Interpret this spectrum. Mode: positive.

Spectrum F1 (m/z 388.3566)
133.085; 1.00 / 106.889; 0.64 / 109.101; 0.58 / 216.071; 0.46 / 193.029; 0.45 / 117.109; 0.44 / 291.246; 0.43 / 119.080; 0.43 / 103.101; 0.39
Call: Ion formula probably C26H46NO+. Another ion of the same compound would help confirm this. Retention 54.9 min.

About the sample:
Organism or sample type: Homo sapiens
Acquired on: LTQ Orbitrap Velos
Sample metadata: extract: MPLEx chloroform/methanol, lipid phase; time: 48 h; treatment: mock infection; material: primary human airway epithelial cells; method: lipidomics, positive mode, LC-MS/MS, LTQ Orbitrap Velos
Data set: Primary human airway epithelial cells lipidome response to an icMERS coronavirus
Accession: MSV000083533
